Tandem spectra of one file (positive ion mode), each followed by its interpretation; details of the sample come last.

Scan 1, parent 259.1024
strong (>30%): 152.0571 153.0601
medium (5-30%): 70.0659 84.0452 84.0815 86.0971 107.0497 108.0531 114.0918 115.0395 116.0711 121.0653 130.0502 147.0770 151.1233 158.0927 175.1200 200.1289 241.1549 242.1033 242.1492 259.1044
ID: By mass alone: 158.0927 C6H12N3O2+, 147.0770 C5H11N2O3+, 130.0502 C5H8NO3+, 116.0711 C5H10NO2+. Retention 1.5 min.

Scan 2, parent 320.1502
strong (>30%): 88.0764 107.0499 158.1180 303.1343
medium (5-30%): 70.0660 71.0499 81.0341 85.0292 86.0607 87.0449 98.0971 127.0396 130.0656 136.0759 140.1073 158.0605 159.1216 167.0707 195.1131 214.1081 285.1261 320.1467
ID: By mass alone: 158.1180 C8H16NO2+, 158.0605 C10H8NO+, 140.1073 C8H14NO+, 136.0759 C8H10NO+, 130.0656 C9H8N+, 127.0396 C6H7O3+, 107.0499 C7H7O+, 98.0971 C6H12N+, 88.0764 C4H10NO+, 87.0449 C4H7O2+, 86.0607 C4H8NO+, 85.0292 C4H5O2+, 81.0341 C5H5O+, 71.0499 C4H7O+. Candidate ion formulas, none certain: C17H22NO5+, score 0.48. Retention 1.6 min.

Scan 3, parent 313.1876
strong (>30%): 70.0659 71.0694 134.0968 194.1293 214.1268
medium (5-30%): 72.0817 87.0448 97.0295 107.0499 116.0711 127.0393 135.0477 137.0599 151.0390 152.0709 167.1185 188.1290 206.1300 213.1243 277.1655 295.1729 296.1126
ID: By mass alone: 167.1185 C9H15N2O+, 152.0709 C8H10NO2+, 134.0968 C9H12N+, 116.0711 C5H10NO2+, 107.0499 C7H7O+, 87.0448 C4H7O2+. Candidate ion formulas, none certain: C14H25N4O4+, score 0.15. Retention 1.6 min.

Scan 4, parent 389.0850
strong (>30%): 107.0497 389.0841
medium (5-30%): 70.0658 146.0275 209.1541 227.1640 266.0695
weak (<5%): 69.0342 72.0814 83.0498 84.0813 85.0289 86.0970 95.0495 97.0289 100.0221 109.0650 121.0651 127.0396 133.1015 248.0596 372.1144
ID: By mass alone: 107.0497 C7H7O+, 70.0658 C4H8N+. Retention 1.3 min.

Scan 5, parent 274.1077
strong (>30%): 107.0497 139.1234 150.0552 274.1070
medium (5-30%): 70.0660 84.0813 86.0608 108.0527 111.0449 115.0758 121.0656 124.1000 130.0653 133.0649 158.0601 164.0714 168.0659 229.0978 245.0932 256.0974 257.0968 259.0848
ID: Neutral losses: H2O to 256.0974. By mass alone: 168.0659 C8H10NO3+, 150.0552 C8H8NO2+, 139.1234 C8H15N2+, 130.0653 C9H8N+, 121.0656 C8H9O+, 115.0758 C6H11O2+, 111.0449 C6H7O2+, 107.0497 C7H7O+, 86.0608 C4H8NO+, 84.0813 C5H10N+. Retention 1.5 min.

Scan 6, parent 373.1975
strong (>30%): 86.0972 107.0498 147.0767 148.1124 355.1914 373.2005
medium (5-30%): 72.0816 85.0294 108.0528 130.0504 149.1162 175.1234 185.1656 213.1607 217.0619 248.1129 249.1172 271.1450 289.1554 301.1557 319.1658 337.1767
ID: Ion formula probably C17H29N2O7+. Confidence 0.58. Retention 1.6 min.
Peaks: 72.0816 C4H10N+ | 85.0294 C4H5O2+ | 86.0972 C5H12N+ | 107.0498 C7H7O+ | 130.0504 C5H8NO3+ | 147.0767 C5H11N2O3+ | 148.1124 C10H14N+ | 175.1234 C11H15N2+ (C6H14O7 lost) | 185.1656 C10H21N2O+ (C7H8O6 lost) | 213.1607 C11H21N2O2+ (C6H8O5 lost) | 271.1450 C16H19N2O2+ (CH10O5 lost) | 289.1554 C16H21N2O3+ (CH8O4 lost) | 301.1557 C17H21N2O3+ (H8O4 lost) | 319.1658 C17H23N2O4+ (3 H2O lost) | 337.1767 C17H25N2O5+ (2 H2O lost) | 373.2005 precursor

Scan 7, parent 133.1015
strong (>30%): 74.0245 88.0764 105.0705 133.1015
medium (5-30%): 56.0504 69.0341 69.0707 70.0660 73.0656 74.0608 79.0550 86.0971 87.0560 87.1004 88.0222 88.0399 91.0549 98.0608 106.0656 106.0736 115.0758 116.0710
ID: Neutral losses: C2H4 to 105.0705, C3H6 to 91.0549. By mass alone: 105.0705 C8H9+, 91.0549 C7H7+, 79.0550 C6H7+. Retention 1.4 min.

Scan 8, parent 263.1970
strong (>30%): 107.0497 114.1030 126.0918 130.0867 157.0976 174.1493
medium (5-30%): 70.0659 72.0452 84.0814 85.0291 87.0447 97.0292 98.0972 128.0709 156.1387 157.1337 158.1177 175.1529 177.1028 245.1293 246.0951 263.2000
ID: Ion formula probably C12H27N2O4+. Confidence 0.69. Retention 1.4 min.
Peaks: 70.0659 C4H8N+ (C8H19NO4 lost) | 72.0452 C3H6NO+ (C9H21NO3 lost) | 84.0814 C5H10N+ (C7H17NO4 lost) | 85.0291 C4H5O2+ (C8H22N2O2 lost) | 87.0447 C4H7O2+ (C8H20N2O2 lost) | 97.0292 C5H5O2+ (C7H22N2O2 lost) | 98.0972 C6H12N+ (C6H15NO4 lost) | 107.0497 C7H7O+ (C5H20N2O3 lost) | 126.0918 C7H12NO+ (C5H15NO3 lost) | 128.0709 C6H10NO2+ (C6H17NO2 lost) | 130.0867 C6H12NO2+ (C6H15NO2 lost) | 156.1387 C9H18NO+ (C3H9NO3 lost) | 157.1337 C8H17N2O+ (C4H10O3 lost) | 158.1177 C8H16NO2+ (C4H11NO2 lost) | 174.1493 C9H20NO2+ (C3H7NO2 lost) | 263.2000 precursor

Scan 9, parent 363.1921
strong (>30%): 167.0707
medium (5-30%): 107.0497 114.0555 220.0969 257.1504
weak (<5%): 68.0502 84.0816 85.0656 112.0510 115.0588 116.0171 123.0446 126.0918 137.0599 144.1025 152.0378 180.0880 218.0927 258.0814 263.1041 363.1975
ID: Ion formula probably C19H27N2O5+. Confidence 0.64. Retention 1.7 min.
Peaks: 107.0497 C7H7O+ | 114.0555 C5H8NO2+ | 167.0707 C9H11O3+ (C10H16N2O2 lost) | 220.0969 C12H14NO3+ (C7H13NO2 lost) | 257.1504 C12H21N2O4+ (C7H6O lost) | 363.1975 precursor

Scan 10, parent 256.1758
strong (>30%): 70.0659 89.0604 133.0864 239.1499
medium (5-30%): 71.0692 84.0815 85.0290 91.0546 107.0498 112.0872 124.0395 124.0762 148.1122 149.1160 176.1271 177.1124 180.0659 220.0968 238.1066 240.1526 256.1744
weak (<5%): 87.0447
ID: Ion formula probably C10H26NO6+. Confidence 0.60. Retention 1.5 min.
Peaks: 70.0659 C4H8N+ (C6H18O6 lost) | 84.0815 C5H10N+ (C5H16O6 lost) | 85.0290 C4H5O2+ (C6H21NO4 lost) | 87.0447 C4H7O2+ (C6H19NO4 lost) | 89.0604 C4H9O2+ (C6H17NO4 lost) | 91.0546 C7H7+ (C3H19NO6 lost) | 107.0498 C7H7O+ (C3H19NO5 lost) | 124.0762 C7H10NO+ (C3H16O5 lost) | 133.0864 C6H13O3+ (C4H13NO3 lost) | 177.1124 C8H17O4+ (C2H9NO2 lost) | 239.1499 C10H23O6+ (NH3 lost) | 256.1744 precursor

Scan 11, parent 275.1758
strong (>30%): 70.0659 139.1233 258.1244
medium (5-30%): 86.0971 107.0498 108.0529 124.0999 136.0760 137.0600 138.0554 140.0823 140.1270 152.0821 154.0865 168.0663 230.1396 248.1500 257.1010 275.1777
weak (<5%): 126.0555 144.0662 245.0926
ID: Ion formula probably C16H23N2O2+. Confidence 0.60. Retention 1.4 min.
Peaks: 70.0659 C4H8N+ | 86.0971 C5H12N+ (C11H11NO2 lost) | 107.0498 C7H7O+ (C9H16N2O lost) | 126.0555 C6H8NO2+ (C10H15N lost) | 136.0760 C8H10NO+ (C8H13NO lost) | 137.0600 C8H9O2+ (C8H14N2 lost) | 138.0554 C7H8NO2+ (C9H15N lost) | 139.1233 C8H15N2+ (C8H8O2 lost) | 154.0865 C8H12NO2+ (C8H11N lost) | 275.1777 precursor

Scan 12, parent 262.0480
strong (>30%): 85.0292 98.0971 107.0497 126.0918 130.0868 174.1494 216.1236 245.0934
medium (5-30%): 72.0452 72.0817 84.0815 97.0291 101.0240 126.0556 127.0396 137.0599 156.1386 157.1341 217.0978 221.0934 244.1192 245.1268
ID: By mass alone: 130.0868 C6H12NO2+, 127.0396 C6H7O3+, 126.0918 C7H12NO+, 126.0556 C6H8NO2+, 107.0497 C7H7O+, 101.0240 C4H5O3+, 98.0971 C6H12N+, 97.0291 C5H5O2+, 85.0292 C4H5O2+, 84.0815 C5H10N+, 72.0452 C3H6NO+. Retention 1.4 min.

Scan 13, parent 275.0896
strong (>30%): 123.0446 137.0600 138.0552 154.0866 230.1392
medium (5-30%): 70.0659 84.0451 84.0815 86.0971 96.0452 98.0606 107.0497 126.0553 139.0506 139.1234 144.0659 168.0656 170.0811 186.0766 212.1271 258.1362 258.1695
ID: By mass alone: 154.0866 C8H12NO2+, 144.0659 C6H10NO3+, 139.1234 C8H15N2+, 139.0506 C6H7N2O2+, 138.0552 C7H8NO2+, 126.0553 C6H8NO2+, 123.0446 C7H7O2+, 107.0497 C7H7O+, 98.0606 C5H8NO+, 96.0452 C5H6NO+, 86.0971 C5H12N+, 84.0815 C5H10N+, 84.0451 C4H6NO+, 70.0659 C4H8N+. Retention 1.4 min.

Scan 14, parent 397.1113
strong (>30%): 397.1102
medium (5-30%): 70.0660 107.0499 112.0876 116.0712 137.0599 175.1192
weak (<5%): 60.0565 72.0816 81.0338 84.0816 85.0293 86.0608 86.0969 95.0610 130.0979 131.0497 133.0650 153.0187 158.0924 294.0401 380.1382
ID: By mass alone: 153.0187 C7H5O4+, 133.0650 C9H9O+, 130.0979 C5H12N3O+, 116.0712 C5H10NO2+, 112.0876 C5H10N3+, 107.0499 C7H7O+, 95.0610 C5H7N2+, 86.0969 C5H12N+, 86.0608 C4H8NO+, 85.0293 C4H5O2+, 84.0816 C5H10N+, 72.0816 C4H10N+. Retention 1.4 min.

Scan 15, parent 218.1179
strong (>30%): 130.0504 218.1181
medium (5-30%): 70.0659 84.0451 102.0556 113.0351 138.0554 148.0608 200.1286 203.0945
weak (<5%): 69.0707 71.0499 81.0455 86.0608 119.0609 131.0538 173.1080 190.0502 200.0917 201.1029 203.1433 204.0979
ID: Ion formula probably C13H16NO2+. Retention 1.6 min.

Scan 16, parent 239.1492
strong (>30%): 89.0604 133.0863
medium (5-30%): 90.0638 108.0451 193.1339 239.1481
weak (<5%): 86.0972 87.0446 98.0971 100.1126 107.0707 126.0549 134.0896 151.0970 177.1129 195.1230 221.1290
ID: [M+H]+ of C10H22O6; probably pentaethylene glycol, OCCOCCOCCOCCOCCO or a near isomer. Class: Organooxygen compounds. Confidence 0.80. Retention 1.5 min.
Peaks: 89.0604 C4H9O2+ (C6H14O4 lost) | 133.0863 C6H13O3+ (C4H10O3 lost) | 177.1129 C8H17O4+ (C2H6O2 lost) | 239.1481 precursor
Possible structures for C10H22O6 [M+H]+ (probability): pentaethylene glycol, OCCOCCOCCOCCOCCO: 44% | not listed: 56%

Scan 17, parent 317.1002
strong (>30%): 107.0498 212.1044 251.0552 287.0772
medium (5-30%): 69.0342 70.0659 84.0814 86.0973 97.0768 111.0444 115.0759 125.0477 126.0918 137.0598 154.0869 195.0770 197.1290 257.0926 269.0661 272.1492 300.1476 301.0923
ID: By mass alone: 154.0869 C8H12NO2+, 126.0918 C7H12NO+, 115.0759 C6H11O2+, 111.0444 C6H7O2+, 107.0498 C7H7O+, 97.0768 C5H9N2+, 86.0973 C5H12N+, 84.0814 C5H10N+, 70.0659 C4H8N+, 69.0342 C4H5O+. Retention 1.5 min.

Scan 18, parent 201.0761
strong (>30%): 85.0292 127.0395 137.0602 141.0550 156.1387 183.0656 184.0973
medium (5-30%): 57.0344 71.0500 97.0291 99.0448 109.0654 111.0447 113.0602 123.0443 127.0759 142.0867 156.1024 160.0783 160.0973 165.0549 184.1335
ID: Neutral losses: H2O to 183.0656, 2 H2O to 165.0549, C2H4O2 to 141.0550, CH2O2 + H2O to 137.0602. By mass alone: 141.0550 C7H9O3+, 127.0759 C7H11O2+, 127.0395 C6H7O3+, 123.0443 C7H7O2+, 113.0602 C6H9O2+, 111.0447 C6H7O2+, 109.0654 C7H9O+, 99.0448 C5H7O2+, 97.0291 C5H5O2+, 85.0292 C4H5O2+. Retention 1.5 min.

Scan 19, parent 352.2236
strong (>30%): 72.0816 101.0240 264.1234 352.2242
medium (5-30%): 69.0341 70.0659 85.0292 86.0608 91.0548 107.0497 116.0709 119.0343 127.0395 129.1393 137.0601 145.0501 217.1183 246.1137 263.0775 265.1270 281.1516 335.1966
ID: By mass alone: 145.0501 C6H9O4+, 129.1393 C7H17N2+, 127.0395 C6H7O3+, 119.0343 C4H7O4+, 116.0709 C5H10NO2+, 107.0497 C7H7O+, 101.0240 C4H5O3+, 91.0548 C7H7+, 86.0608 C4H8NO+, 85.0292 C4H5O2+, 72.0816 C4H10N+, 70.0659 C4H8N+, 69.0341 C4H5O+. Retention 1.7 min.

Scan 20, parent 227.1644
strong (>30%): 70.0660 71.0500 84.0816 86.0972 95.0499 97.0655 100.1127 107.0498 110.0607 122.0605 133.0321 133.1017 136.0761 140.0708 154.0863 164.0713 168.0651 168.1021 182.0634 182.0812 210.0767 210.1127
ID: By mass alone: 97.0655 C6H9O+, 95.0499 C6H7O+. Retention 1.4 min.

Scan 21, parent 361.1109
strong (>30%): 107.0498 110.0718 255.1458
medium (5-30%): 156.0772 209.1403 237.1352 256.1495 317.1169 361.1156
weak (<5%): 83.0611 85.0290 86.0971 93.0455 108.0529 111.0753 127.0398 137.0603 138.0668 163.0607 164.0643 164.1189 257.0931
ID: Ion formula C13H22NaO10+; adduct and structure open. A better scan would help confirm this. Retention 1.5 min.

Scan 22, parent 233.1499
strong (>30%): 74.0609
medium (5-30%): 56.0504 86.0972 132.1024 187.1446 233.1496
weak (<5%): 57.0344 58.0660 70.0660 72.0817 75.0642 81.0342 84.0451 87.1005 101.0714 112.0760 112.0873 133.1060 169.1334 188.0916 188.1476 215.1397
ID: Likely formula C10H20N2O4 ([M+H]+, ion C10H21N2O4+). Confidence 0.99. Retention 1.5 min.
Peaks: 56.0504 C3H6N+ (C7H15NO4 lost) | 70.0660 C4H8N+ (C6H13NO4 lost) | 74.0609 C3H8NO+ (C7H13NO3 lost) | 86.0972 C5H12N+ (C5H9NO4 lost) | 132.1024 C6H14NO2+ (C4H7NO2 lost) | 187.1446 C9H19N2O2+ (CH2O2 lost) | 215.1397 C10H19N2O3+ (H2O lost) | 233.1496 precursor
Possible structures for C10H20N2O4 [M+H]+ (probability): Threonylleucine, CC(C)CC(NC(=O)C(N)C(C)O)C(=O)O: 30% | Thr-Ile, CCC(C)C(NC(=O)C(N)C(C)O)C(=O)O: 10% | not listed: 60%

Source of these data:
Source: Cyrtopodium glutiniferum
MS platform: Q Exactive Plus
Preparation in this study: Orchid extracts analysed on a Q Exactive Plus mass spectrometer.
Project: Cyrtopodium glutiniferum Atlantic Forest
